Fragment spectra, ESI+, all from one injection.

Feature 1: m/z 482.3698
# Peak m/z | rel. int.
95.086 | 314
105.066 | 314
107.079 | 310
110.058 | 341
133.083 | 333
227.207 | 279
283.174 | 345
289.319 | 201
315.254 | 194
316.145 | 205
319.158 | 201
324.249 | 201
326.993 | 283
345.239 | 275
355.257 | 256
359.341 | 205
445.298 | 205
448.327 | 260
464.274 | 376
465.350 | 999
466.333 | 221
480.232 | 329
Low-mass fragments fit 95.086 C7H11+. Elutes at 1522 s.

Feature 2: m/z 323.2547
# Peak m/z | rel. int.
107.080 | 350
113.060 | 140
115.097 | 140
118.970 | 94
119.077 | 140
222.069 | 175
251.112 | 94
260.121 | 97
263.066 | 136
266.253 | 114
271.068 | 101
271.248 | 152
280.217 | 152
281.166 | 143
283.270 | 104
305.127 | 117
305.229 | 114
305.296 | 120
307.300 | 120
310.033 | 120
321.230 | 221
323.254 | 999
Low-mass fragments fit 113.060 C6H9O2+, 107.080 C3H11N2O2+. Elutes at 1519 s.

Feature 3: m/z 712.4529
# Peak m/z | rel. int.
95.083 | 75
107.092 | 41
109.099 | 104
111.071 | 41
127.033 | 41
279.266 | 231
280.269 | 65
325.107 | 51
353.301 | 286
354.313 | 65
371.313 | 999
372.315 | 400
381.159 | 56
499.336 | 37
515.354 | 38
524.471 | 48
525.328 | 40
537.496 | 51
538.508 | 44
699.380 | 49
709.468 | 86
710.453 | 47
Tentative composition C38H67NO9P+. (p = 0.54). Elutes at 1468 s.
Peak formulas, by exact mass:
m/z 279.266 C19H35O+
m/z 325.107 C19H17O5+
m/z 353.301 C22H41O3+
m/z 354.313 C25H40N+
m/z 371.313 C22H43O4+

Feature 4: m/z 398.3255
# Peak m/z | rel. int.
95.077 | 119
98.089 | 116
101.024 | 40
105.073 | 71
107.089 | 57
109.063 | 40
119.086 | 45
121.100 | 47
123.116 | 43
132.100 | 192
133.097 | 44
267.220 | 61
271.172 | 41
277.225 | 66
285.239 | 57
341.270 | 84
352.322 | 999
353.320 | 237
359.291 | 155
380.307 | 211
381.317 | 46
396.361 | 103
Ion formula C23H44NO4+; adduct and structure open. Elutes at 1477 s.

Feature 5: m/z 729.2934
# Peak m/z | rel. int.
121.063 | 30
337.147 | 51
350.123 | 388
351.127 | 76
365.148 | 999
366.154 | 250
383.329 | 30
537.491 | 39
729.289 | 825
Possibly a dimer of the ion at 365.148. Ranked ion formulas (unconfirmed): C29H49N2O19+ (score 0.10, explains 88%). Elutes at 1499 s.

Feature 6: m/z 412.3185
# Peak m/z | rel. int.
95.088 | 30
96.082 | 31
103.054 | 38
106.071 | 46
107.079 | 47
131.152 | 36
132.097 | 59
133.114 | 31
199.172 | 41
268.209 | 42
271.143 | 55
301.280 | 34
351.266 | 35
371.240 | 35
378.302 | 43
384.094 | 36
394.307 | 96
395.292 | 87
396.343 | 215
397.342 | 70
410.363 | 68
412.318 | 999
Precursor loses H2O to 394.307. Low-mass fragments fit 103.054 C8H7+. Elutes at 1518 s.

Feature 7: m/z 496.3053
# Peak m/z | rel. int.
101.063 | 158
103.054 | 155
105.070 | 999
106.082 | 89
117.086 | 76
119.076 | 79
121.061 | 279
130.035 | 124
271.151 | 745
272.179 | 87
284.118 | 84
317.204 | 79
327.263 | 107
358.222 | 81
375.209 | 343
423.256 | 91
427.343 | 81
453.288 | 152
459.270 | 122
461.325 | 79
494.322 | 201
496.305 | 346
Low-mass fragments fit 105.070 C8H9+, 103.054 C8H7+. Elutes at 1463 s.

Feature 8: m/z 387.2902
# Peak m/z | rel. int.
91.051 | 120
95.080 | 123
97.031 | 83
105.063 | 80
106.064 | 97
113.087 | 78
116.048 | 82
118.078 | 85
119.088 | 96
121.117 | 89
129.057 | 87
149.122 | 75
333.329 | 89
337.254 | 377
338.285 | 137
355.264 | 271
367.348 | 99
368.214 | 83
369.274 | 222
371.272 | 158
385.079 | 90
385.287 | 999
Tentative composition C25H39O3+. Elutes at 1545 s.

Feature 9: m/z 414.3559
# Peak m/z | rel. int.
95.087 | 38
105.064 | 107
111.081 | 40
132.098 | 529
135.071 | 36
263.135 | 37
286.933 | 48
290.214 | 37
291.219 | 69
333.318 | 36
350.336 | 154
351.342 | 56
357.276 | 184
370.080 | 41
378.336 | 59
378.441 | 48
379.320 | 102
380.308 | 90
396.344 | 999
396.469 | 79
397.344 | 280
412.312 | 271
Tentative composition C24H48NO4+. Elutes at 1514 s.

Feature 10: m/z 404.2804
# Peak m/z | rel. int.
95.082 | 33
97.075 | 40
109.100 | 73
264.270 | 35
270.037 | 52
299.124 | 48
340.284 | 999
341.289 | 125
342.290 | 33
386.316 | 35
Ranked ion formulas (unconfirmed): C24H38NO4+ (score 0.54, explains 42%). Elutes at 1480 s.

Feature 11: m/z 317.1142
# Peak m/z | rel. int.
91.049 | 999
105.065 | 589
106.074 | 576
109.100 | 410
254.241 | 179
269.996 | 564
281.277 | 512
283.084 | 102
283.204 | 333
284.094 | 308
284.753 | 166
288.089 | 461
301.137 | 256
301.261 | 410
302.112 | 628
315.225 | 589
Low-mass fragments fit 109.100 C8H13+, 105.065 C3H9N2O2+. Elutes at 1507 s.

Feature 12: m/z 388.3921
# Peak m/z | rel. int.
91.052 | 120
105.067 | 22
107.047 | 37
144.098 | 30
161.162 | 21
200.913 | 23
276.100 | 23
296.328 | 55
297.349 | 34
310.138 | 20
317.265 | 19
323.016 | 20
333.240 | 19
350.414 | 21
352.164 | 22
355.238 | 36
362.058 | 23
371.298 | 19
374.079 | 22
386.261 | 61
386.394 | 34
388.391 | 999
Tentative composition C27H50N+. Elutes at 1479 s.

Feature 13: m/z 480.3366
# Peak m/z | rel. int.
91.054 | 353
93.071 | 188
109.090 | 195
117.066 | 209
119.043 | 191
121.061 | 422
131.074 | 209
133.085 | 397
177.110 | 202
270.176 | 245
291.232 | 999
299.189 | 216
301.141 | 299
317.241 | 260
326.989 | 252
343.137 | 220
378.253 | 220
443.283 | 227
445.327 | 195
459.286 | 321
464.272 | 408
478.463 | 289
Low-mass fragments fit 93.071 C7H9+, 91.054 C7H7+. Often a marker: 91.054 (benzyl or tropylium); isomers are possible. Elutes at 1493 s.

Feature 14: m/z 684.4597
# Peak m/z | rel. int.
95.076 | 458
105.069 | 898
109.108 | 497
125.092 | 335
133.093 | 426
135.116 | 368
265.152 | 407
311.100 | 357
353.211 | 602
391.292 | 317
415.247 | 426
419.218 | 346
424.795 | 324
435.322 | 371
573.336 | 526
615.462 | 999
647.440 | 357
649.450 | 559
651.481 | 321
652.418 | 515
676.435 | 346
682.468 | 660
Low-mass fragments fit 135.116 C10H15+, 105.069 C8H9+. Elutes at 1550 s.

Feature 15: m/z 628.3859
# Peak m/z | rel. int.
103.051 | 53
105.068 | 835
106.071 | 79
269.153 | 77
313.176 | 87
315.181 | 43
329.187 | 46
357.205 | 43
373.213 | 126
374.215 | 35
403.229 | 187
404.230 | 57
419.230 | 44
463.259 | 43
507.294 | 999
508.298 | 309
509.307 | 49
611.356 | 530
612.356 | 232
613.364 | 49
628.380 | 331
Precursor loses NH3 to 611.356. Elutes at 1462 s.

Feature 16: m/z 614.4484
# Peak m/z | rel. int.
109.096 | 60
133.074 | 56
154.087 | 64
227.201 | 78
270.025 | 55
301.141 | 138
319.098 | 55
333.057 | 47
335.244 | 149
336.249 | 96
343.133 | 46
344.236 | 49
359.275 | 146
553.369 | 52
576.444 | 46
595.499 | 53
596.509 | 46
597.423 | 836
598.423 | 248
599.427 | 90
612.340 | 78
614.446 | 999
Ranked ion formulas (unconfirmed): C36H60N3O5+ (score 0.24, explains 81%). Low-mass fragments fit 154.087 C8H12NO2+. Elutes at 1504 s.

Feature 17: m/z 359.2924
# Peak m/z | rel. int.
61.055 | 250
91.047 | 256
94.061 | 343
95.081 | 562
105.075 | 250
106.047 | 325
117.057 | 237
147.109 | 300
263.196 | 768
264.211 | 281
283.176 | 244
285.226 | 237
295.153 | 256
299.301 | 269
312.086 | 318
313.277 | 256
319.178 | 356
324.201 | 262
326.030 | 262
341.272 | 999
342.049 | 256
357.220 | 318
Not annotated. Elutes at 1478 s.

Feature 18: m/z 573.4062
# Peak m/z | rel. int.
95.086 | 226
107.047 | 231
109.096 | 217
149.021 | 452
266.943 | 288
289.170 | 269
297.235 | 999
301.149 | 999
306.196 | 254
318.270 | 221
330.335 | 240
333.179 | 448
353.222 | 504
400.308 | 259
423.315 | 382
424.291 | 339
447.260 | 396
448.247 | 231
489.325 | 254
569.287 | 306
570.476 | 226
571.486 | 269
Low-mass fragments fit 95.086 C7H11+. Elutes at 1541 s.

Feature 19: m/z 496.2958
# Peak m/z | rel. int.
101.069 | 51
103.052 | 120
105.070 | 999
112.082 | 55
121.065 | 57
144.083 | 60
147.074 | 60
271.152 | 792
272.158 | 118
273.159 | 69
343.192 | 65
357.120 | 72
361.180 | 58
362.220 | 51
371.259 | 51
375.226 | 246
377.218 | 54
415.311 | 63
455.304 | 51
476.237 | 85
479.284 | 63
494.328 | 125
Low-mass fragments fit 121.065 C8H9O+, 105.070 C8H9+. Elutes at 1461 s.

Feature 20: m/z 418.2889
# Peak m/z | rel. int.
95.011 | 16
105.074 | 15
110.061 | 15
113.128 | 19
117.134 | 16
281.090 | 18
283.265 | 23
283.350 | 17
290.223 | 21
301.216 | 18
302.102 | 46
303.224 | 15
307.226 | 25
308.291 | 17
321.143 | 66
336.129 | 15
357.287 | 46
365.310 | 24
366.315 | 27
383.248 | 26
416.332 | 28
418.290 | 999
Precursor loses H2O + NH3 to 383.248. Low-mass fragments fit 110.061 C6H8NO+. Elutes at 1463 s.

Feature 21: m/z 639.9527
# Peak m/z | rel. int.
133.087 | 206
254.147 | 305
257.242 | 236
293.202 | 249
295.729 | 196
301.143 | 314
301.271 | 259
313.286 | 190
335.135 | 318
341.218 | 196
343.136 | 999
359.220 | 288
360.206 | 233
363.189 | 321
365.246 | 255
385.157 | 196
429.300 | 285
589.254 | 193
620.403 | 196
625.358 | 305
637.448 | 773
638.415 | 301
No confident match or formula. Elutes at 1523 s.

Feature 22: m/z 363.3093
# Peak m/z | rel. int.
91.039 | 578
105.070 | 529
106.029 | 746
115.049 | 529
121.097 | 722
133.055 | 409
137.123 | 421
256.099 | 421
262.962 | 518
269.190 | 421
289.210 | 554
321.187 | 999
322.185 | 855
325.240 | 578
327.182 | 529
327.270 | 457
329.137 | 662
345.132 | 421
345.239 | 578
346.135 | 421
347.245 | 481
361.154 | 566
Low-mass fragments fit 115.049 C4H7N2O2+, 105.070 C8H9+, 91.039 C3H7O3+. Elutes at 1534 s.

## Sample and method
Source: Bacteria (unidentified marine isolate)
MS platform: micrOTOF-Q II
Run details: material: bacterial culture extract; extract: ethyl acetate; method: C18 reverse phase, ESI positive, micrOTOF-Q II; insecticidal activity class: C; medium: A1 liquid medium
Project: Dataset Creation from GNPS Molcular Networking
